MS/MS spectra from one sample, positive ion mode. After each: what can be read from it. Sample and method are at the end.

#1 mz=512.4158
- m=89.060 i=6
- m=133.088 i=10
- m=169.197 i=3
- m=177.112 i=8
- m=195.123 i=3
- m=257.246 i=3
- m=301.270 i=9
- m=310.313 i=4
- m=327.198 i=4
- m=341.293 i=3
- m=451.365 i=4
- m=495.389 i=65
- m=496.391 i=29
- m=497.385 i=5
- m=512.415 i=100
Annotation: Tentatively Dodecylheptaglycol, CCCCCCCCCCCCOCCOCCOCCOCCOCCOCCOCCO or a related isomer (C26H54O8, [M+NH4]+). Likely class: Organooxygen compounds. (p = 0.50). Observed at 6.6 min.
Candidates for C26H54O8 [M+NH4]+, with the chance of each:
  Dodecylheptaglycol, CCCCCCCCCCCCOCCOCCOCCOCCOCCOCCOCCO (0.50)
  other (0.50)
Assigned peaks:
  512.415: C26H58NO8+ (precursor)
  495.389: C26H55O8+ (NH3 lost)
  451.365: C24H51O7+ (C2H7NO lost)
  257.246: C16H33O2+
  195.123: C8H19O5+
  177.112: C8H17O4+
  89.060: C4H9O2+

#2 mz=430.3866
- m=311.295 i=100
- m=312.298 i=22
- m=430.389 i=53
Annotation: Tentatively bis(2-hydroxyethyl)-methyl-(2-octadecanoyloxyethyl)azanium, CCCCCCCCCCCCCCCCCC(=O)OCC[N+](C)(CCO)CCO or a related isomer (C25H52NO4, [M]+). (p = 0.62). Observed at 6.5 min.
Candidates, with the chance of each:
  bis(2-hydroxyethyl)-methyl-(2-octadecanoyloxyethyl)azanium, CCCCCCCCCCCCCCCCCC(=O)OCC[N+](C)(CCO)CCO as [M]+ (0.62)
  2-(2-prop-2-enoxyethoxy)ethyl octadecanoate, C=CCOCCOCCOC(=O)CCCCCCCCCCCCCCCCC as [M+NH4]+ (0.04)
  2-[2-[2-(methylamino)ethoxy]ethoxy]ethyl octadecanoate, CCCCCCCCCCCCCCCCCC(=O)OCCOCCOCCNC as [M+H]+ (0.03)
  other (0.31)
Assigned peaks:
  430.389: C25H52NO4+ (precursor)
  311.295: C20H39O2+

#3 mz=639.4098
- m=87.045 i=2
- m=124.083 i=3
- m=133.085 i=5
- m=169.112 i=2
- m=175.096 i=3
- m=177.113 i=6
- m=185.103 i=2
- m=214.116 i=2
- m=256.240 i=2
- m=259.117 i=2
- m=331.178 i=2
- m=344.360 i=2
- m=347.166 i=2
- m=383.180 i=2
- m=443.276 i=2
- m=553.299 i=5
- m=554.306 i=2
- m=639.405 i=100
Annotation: Tentatively Nonoxynol-9, CCCCCCCCCc1ccc(OCCOCCOCCOCCOCCOCCOCCOCCOCCO)cc1 or a related isomer (C33H60O10, [M+Na]+). This ion alone may not settle the call. (p = 0.60). Observed at 6.4 min.
Assigned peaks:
  639.405: C33H60NaO10+ (precursor)
  554.306: C27H47NaO10+•
  553.299: C27H46NaO10+ (C6H14 lost)
  177.113: C8H17O4+
  175.096: C8H15O4+
  133.085: C6H13O3+
  87.045: C4H7O2+

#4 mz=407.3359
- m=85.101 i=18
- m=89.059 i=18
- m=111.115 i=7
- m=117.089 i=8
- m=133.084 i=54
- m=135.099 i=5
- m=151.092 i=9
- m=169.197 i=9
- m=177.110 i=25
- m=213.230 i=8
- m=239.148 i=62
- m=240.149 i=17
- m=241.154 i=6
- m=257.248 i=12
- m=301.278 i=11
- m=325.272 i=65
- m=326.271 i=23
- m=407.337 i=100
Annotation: C22H47O6+; most likely C22H46O6 as [M+H]+. No structure assigned. A better scan would help confirm this. (p = 0.83). Observed at 6.6 min.
Candidates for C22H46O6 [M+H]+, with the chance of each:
  Laureth-5, CCCCCCCCCCCCOCCOCCOCCOCCOCCO (0.30)
  CCCCCCCCCC(CC)OCCOCCOCCOCCOCCO (0.04)
  CCCCCCCCCCC(C)OCCOCCOCCOCCOCCO (0.03)
  CCCCCCCC(CCCC)OCCOCCOCCOCCOCCO (0.03)
  CCCCCCCCC(CC)COCCOCCOCCOCCOCCO (0.03)
  other (0.57)
Assigned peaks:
  407.337: C22H47O6+ (precursor)
  325.272: C20H37O3+ (C2H10O3 lost)
  257.248: C16H33O2+
  239.148: C10H23O6+
  85.101: C6H13+

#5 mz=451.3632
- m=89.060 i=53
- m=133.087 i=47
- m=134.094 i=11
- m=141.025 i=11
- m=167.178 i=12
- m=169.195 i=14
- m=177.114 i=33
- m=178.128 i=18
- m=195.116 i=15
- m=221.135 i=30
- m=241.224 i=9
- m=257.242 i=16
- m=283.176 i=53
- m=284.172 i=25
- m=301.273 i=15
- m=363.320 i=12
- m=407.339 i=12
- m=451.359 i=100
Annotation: C24H51O7+; most likely C24H50O7 as [M+H]+. No structure assigned. Likely class: Organooxygen compounds. (p = 0.80). Observed at 6.6 min.
Candidates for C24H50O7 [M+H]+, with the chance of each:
  Hexaethylene glycol monododecyl ether, CCCCCCCCCCCCOCCOCCOCCOCCOCCOCCO (0.38)
  CCCCCCCCOCCOCCOCCOCCOCCOCCCCCCO (0.05)
  CCCCCCCCCCCCC(O)COCCOCCOCCOCCOCCO (0.05)
  CCCCCCCOCCOCCOCCOCCOCCOCCOCCCCC (0.04)
  other (0.48)
Assigned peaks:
  451.359: C24H51O7+ (precursor)
  407.339: C22H47O6+ (C2H4O lost)
  301.273: C18H37O3+
  283.176: C12H27O7+
  169.195: C12H25+

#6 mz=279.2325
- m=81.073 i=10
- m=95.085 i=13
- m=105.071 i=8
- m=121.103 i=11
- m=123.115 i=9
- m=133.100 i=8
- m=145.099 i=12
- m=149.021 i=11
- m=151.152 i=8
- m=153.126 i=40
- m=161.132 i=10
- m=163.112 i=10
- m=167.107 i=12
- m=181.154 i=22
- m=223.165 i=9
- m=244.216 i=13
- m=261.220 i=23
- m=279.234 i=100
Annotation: Composition C18H31O2+; not identified further. Observed at 6.4 min.

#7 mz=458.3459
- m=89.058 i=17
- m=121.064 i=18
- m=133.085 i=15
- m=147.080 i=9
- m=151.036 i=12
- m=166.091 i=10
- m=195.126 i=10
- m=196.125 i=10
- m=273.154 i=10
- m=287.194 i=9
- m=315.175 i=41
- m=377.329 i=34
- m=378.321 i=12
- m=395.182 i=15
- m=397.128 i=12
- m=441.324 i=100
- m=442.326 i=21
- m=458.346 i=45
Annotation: Composition C25H48NO6+; not identified further. A better scan would help confirm this. (p = 0.94). Observed at 6.4 min.
Assigned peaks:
  441.324: C25H45O6+ (NH3 lost)
  378.321: C20H44NO5+ (C5H4O lost)
  195.126: C11H17NO2+•
  147.080: C10H11O+
  121.064: C8H9O+

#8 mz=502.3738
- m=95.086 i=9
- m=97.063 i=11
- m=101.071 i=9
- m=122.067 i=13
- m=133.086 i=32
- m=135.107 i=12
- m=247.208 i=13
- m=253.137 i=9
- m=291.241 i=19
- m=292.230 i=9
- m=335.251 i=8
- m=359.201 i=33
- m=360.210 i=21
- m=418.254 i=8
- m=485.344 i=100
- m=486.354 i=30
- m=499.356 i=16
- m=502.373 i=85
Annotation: Tentative composition C27H52NO7+. A better scan would help confirm this. (p = 0.80). Observed at 6.4 min.
Candidates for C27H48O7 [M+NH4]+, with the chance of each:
  CCCCCCCCCc1ccc(OCCOCCOCCOCCOCCOCCO)cc1 (0.28)
  CCCCCCCCCc1ccccc1OCCOCCOCCOCCOCCOCCO (0.20)
  other (0.52)
Assigned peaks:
  502.373: C27H52NO7+ (precursor)
  485.344: C27H49O7+ (NH3 lost)
  95.086: C7H11+

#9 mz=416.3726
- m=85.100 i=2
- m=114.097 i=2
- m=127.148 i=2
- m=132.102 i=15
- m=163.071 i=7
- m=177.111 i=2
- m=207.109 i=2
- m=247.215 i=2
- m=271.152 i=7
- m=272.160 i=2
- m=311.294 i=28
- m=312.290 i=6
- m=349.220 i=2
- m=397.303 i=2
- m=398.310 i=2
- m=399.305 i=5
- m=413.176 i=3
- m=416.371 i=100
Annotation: Tentative composition C24H50NO4+. Likely class: Fatty Acyls. (p = 0.59). Observed at 6.5 min.
Candidates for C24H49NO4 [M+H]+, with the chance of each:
  CCCCCCCCCCCCCCCCCC(=O)OCCN(CCO)CCO (0.15)
  other (0.85)
Assigned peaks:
  416.371: C24H50NO4+ (precursor)
  312.290: C19H38NO2+
  311.294: C20H39O2+
  132.102: C6H14NO2+
  127.148: C9H19+

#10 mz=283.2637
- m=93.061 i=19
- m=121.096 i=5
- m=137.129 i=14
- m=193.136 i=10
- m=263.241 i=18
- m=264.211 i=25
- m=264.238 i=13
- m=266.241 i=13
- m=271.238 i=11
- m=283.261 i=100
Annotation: Tentative composition C18H35O2+. A better scan would help confirm this. Observed at 6.7 min.

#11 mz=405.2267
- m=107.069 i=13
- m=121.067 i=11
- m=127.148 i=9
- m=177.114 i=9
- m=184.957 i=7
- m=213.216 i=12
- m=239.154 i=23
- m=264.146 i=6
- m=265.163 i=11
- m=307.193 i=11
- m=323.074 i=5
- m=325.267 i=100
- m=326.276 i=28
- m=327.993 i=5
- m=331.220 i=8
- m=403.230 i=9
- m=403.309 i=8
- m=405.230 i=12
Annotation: Composition C18H38NaO6S+; not identified further. A better scan would help confirm this. Some main peaks are unassigned, so the spectrum may be mixed. Observed at 6.7 min.

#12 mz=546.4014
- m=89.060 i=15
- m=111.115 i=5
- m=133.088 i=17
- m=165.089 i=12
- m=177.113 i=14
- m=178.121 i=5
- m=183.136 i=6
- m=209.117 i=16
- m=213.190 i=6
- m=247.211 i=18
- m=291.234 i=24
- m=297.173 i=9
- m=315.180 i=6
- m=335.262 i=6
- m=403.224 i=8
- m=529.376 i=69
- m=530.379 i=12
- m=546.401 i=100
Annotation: Tentative composition C29H56NO8+. (p = 0.58). Observed at 6.4 min.
Assigned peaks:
  546.401: C29H56NO8+ (precursor)
  529.376: C29H53O8+ (NH3 lost)
  315.180: C16H27O6+
  297.173: C19H23NO2+•
  291.234: C19H31O2+
  209.117: C12H17O3+

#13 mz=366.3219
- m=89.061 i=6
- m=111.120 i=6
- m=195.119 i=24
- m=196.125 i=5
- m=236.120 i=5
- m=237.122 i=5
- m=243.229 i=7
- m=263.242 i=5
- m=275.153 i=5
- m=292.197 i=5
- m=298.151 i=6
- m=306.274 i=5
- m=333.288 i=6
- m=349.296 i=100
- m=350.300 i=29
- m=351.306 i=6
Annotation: Tentative composition C19H44NO5+. This ion alone may not settle the call. (p = 0.83). Observed at 6.3 min.
Assigned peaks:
  349.296: C19H41O5+ (NH3 lost)

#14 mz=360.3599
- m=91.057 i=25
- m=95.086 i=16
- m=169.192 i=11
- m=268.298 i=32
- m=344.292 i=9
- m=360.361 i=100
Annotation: [M]+ of C25H46N; probably Cetalkonium, CCCCCCCCCCCCCCCC[N+](C)(C)Cc1ccccc1 or a near isomer. Likely class: Benzene and substituted derivatives. (p = 0.90). Observed at 6.7 min.
Candidates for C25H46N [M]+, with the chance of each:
  Cetalkonium, CCCCCCCCCCCCCCCC[N+](C)(C)Cc1ccccc1 (0.48)
  benzyl-ethyl-methyl-pentadecylazanium, CCCCCCCCCCCCCCC[N+](C)(CC)Cc1ccccc1 (0.10)
  other (0.42)
Assigned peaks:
  360.361: C25H46N+ (precursor)
  268.298: C18H38N+ (C7H8 lost)
  95.086: C7H11+

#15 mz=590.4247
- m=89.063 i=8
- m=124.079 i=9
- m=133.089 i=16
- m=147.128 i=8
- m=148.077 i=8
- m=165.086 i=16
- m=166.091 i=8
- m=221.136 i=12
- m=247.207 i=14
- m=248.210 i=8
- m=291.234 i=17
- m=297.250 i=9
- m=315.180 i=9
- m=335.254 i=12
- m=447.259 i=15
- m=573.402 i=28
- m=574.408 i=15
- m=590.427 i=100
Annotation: Composition C31H60NO9+; not identified further. A better scan would help confirm this. Observed at 6.4 min.

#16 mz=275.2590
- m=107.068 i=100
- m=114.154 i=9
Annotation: Composition C16H35O3+; not identified further. A better scan would help confirm this. Some main peaks are unassigned, so the spectrum may be mixed. Observed at 6.7 min.

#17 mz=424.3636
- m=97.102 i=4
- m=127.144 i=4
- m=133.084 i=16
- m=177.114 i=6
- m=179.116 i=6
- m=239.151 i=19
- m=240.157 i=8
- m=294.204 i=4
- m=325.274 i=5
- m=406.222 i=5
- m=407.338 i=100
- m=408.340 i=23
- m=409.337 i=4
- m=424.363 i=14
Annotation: [M+NH4]+ of C22H46O6; probably Laureth-5, CCCCCCCCCCCCOCCOCCOCCOCCOCCO or a near isomer. A better scan would help confirm this. (p = 0.76). Observed at 6.6 min.
Candidates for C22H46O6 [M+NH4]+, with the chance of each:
  Laureth-5, CCCCCCCCCCCCOCCOCCOCCOCCOCCO (0.76)
  other (0.24)
Assigned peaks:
  424.363: C22H50NO6+ (precursor)
  407.338: C22H47O6+ (NH3 lost)
  325.274: C20H37O3+ (C2H13NO3 lost)
  97.102: C7H13+

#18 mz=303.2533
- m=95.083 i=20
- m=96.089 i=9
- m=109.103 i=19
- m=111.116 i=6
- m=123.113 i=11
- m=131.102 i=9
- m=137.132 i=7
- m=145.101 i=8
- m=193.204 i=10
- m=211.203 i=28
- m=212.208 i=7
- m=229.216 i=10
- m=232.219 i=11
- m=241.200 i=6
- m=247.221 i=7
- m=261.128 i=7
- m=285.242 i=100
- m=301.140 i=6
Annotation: Tentatively the lipid MG 14:0 (C17H34O4, [M+H]+). A better scan would help confirm this. (p = 0.60). Observed at 6.5 min.
Assigned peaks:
  285.242: C17H33O3+ (H2O lost)
  232.219: C17H28+•
  229.216: C14H29O2+ (C3H6O2 lost)
  145.101: C11H13+
  137.132: C10H17+
  111.116: C8H15+

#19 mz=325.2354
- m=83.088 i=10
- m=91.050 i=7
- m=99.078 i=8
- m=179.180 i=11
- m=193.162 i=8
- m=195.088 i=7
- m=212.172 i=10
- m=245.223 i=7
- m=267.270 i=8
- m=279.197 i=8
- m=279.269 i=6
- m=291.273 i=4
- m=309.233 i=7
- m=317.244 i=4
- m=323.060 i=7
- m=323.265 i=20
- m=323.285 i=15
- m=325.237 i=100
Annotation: Tentative composition C17H34NaO4+. A better scan would help confirm this. Observed at 6.5 min.

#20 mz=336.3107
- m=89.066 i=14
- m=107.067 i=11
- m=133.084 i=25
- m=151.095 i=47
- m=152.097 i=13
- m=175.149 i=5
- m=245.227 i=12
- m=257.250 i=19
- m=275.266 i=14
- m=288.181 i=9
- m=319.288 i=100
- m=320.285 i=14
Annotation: Composition C18H42NO4+; not identified further. A better scan would help confirm this. Some main peaks are unassigned, so the spectrum may be mixed. Observed at 6.6 min.

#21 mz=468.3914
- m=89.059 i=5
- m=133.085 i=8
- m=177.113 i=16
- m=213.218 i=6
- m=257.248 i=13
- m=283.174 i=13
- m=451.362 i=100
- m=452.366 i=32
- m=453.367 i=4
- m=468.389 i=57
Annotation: Tentatively Hexaethylene glycol monododecyl ether, CCCCCCCCCCCCOCCOCCOCCOCCOCCOCCO or a related isomer (C24H50O7, [M+NH4]+). Likely class: Organooxygen compounds. (p = 0.69). Observed at 6.6 min.
Candidates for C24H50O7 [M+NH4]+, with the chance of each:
  Hexaethylene glycol monododecyl ether, CCCCCCCCCCCCOCCOCCOCCOCCOCCOCCO (0.69)
  other (0.31)
Assigned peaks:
  468.389: C24H54NO7+ (precursor)
  451.362: C24H51O7+ (NH3 lost)
  283.174: C12H27O7+
  257.248: C16H33O2+

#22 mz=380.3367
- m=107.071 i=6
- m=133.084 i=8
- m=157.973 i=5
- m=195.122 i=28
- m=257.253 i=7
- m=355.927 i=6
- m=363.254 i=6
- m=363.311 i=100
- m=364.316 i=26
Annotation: [M+NH4]+ of C20H42O5; probably 3,6,9,12-Tetraoxatetracosan-1-ol, CCCCCCCCCCCCOCCOCCOCCOCCO or a near isomer. A better scan would help confirm this. (p = 0.76). Observed at 6.6 min.
Candidates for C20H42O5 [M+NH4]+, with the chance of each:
  3,6,9,12-Tetraoxatetracosan-1-ol, CCCCCCCCCCCCOCCOCCOCCOCCO (0.76)
  other (0.24)
Assigned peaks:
  363.311: C20H43O5+ (NH3 lost)
  195.122: C8H19O5+
  107.071: C4H11O3+

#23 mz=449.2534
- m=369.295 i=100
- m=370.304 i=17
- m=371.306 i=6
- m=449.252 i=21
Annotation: [M+Na]+ of C20H42O7S; probably 2-[2-(2-tetradecoxyethoxy)ethoxy]ethyl hydrogen sulfate, CCCCCCCCCCCCCCOCCOCCOCCOS(=O)(=O)O or a near isomer. Likely class: Organic sulfuric acids and derivatives. (p = 0.77). Observed at 6.7 min.
Candidates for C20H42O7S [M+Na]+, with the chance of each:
  2-[2-(2-tetradecoxyethoxy)ethoxy]ethyl hydrogen sulfate, CCCCCCCCCCCCCCOCCOCCOCCOS(=O)(=O)O (0.77)
  other (0.23)
Assigned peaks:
  449.252: C20H42NaO7S+ (precursor)
  369.295: C20H42NaO4+ (SO3 lost)

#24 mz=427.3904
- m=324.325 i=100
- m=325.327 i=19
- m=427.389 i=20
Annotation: Tentative composition C25H51N2O3+. A better scan would help confirm this. (p = 0.89). Observed at 6.4 min.
Candidates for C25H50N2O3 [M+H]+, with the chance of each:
  carboxymethyl-dimethyl-[3-(octadecanoylamino)propyl]azanium, CCCCCCCCCCCCCCCCCC(=O)NCCC[N+](C)(C)CC(=O)[O-] (0.35)
  CC(C)CCCCCCCCCCCCCCC(=O)NCCC[N+](C)(C)CC(=O)[O-] (0.06)
  other (0.59)
Assigned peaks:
  427.389: C25H51N2O3+ (precursor)
  324.325: C21H42NO+

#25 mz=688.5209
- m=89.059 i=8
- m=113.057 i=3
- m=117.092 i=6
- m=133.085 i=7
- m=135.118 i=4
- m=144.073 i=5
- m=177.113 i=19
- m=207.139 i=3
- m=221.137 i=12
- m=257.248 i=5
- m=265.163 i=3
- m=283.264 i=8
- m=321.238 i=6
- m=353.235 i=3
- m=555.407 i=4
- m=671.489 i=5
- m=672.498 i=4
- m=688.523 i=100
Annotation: C34H74NO12+; most likely C34H70O12 as [M+NH4]+. No structure assigned. Likely class: Organooxygen compounds. (p = 0.75). Observed at 6.5 min.
Candidates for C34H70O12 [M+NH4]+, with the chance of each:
  CCCCCCCCCCCCOCCOCCOCCOCCOCCOCCOCCOCCOCCOCCOCCO (0.19)
  CCCCCCCCCOCCOCCOCCOCCOCCOCCOCCOCCOCCOCCOCCOCCC (0.12)
  CCCCCCCOCCOCCOCCOCCOCCOCCOCCOCCOCCOCCOCCOCCCCC (0.06)
  CCCCCCOCCOCCOCCOCCOCCOCCOCCOCCOCCOCCOCCOCCCCCC (0.05)
  CCCCCCCCOCCOCCOCCOCCOCCOCCOCCOCCOCCOCCOCCOCCCC (0.03)
  other (0.55)
Assigned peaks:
  688.523: C34H74NO12+ (precursor)
  671.489: C34H71O12+ (NH3 lost)
  555.407: C28H59O10+
  353.235: C23H31NO2+•
  283.264: C18H35O2+
  265.163: C12H25O6+
  257.248: C16H33O2+
  221.137: C10H21O5+
  207.139: C13H19O2+
  177.113: C8H17O4+
  135.118: C10H15+
  133.085: C6H13O3+
  117.092: C6H13O2+
  89.059: C4H9O2+

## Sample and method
Organism: Homo sapiens
Mass spectrometer: maXis
Preparation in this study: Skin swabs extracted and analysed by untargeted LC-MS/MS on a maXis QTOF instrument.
Material: skin swab
Clinical group: healthy
Title: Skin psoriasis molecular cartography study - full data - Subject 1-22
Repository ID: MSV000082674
